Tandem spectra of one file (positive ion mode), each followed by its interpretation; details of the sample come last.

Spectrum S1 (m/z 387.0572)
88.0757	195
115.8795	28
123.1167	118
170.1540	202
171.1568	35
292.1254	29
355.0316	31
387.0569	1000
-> Mass differences fit CH4O to 355.0316. Eluted at 1.7 min. Collision energy 23.

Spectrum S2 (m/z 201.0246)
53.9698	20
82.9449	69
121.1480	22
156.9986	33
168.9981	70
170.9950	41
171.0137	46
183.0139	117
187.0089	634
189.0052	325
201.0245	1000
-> Mass differences fit H2O to 183.0139, CH4O to 168.9981. Eluted at 1.7 min. Collision energy 23.

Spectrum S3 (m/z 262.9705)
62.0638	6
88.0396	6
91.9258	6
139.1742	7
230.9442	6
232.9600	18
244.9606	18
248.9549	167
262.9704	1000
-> Likely inorganic or metal-containing ion. A better scan would help confirm this. Eluted at 1.7 min. Collision energy 23.

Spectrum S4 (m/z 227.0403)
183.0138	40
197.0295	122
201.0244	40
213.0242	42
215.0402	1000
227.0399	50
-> Candidate ion formulas, none certain: C10H12ClN2S+ 0.58; C7H15O4S2+ 0.24. The first would be C10H11ClN2S as [M+H]+. Under C10H12ClN2S+: fragment formulas: 213.0242 C9H10ClN2S+, 201.0244 C8H10ClN2S+. The spectrum may be mixed. Eluted at 1.7 min. Collision energy 23.

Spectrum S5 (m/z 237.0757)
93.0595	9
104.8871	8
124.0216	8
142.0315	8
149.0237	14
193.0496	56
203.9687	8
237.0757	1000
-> Tentative composition C12H13O5+. Eluted at 1.7 min. Collision energy 23.
Peak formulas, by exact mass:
- 149.0237 C8H5O3+ (loss of C4H8O2)
- 193.0496 C10H9O4+ (loss of C2H4O)
- 237.0757 precursor
Chance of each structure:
- Bis(2-Hydroxyethyl) terephthalate, O=C(OCCO)c1ccc(C(=O)OCCO)cc1 as [M+H-H2O]+ (14%)
- O=C1OCCOCCOC(=O)c2ccccc21 as [M+H]+ (5%)
- O=C1OCCOCCOC(=O)c2cccc1c2 as [M+H]+ (4%)
- not listed (77%)

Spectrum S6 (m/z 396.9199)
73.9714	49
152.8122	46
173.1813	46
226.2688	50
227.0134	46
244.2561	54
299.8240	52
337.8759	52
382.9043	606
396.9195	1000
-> Likely inorganic or metal-containing ion. Eluted at 1.7 min. Collision energy 23.

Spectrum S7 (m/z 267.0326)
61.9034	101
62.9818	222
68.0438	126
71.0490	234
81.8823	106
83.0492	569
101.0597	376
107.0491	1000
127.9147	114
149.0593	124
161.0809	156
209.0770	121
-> Unassigned. The spectrum may be mixed. Eluted at 1.7 min. Collision energy 23.

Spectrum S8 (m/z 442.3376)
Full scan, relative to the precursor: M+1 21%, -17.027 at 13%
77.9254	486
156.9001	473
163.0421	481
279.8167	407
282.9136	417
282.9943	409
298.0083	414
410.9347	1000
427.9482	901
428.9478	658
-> Tentative composition C21H48NO8+. A better scan would help confirm this. Much of the strong signal is not assigned to this ion. Eluted at 1.7 min. Collision energy 23.

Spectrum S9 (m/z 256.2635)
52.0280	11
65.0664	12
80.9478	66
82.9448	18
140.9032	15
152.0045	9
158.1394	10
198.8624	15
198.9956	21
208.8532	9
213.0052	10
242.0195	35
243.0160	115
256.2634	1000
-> Tentative composition C16H34NO+. A better scan would help confirm this. Eluted at 1.7 min. Collision energy 23.

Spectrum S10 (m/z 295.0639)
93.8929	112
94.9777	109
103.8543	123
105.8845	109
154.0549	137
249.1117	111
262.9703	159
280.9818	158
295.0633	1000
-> Likely inorganic or metal-containing ion. Eluted at 1.7 min. Collision energy 23.

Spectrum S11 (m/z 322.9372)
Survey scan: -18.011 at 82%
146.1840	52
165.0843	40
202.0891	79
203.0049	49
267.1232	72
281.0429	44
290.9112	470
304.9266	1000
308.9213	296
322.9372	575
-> Likely inorganic or metal-containing ion. Eluted at 1.7 min. Collision energy 23.

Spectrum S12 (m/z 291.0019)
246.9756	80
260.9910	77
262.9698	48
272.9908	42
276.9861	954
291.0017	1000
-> Likely inorganic or metal-containing ion. Eluted at 1.7 min. Collision energy 23.

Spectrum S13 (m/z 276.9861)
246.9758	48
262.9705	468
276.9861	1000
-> Likely inorganic or metal-containing ion. Eluted at 1.7 min. Collision energy 23.

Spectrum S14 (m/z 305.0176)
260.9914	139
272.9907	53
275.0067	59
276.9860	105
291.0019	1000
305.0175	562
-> Likely metal adduct ion. Eluted at 1.7 min. Collision energy 23.

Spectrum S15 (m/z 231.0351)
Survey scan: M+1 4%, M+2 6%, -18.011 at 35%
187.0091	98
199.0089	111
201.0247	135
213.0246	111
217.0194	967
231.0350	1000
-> Likely metal adduct ion. Eluted at 1.7 min. Collision energy 23.

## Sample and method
Species: Homo sapiens
Instrument: Thermo Orbitrap Exploris 240
Preparation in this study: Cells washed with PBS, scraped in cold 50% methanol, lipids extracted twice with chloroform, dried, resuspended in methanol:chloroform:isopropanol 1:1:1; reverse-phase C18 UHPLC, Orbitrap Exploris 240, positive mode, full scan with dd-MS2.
Time: 24 hours post infection
Strain: HFF-hTERT fibroblasts
Material: cultured fibroblast cells
Treatment: mock infection
Sample: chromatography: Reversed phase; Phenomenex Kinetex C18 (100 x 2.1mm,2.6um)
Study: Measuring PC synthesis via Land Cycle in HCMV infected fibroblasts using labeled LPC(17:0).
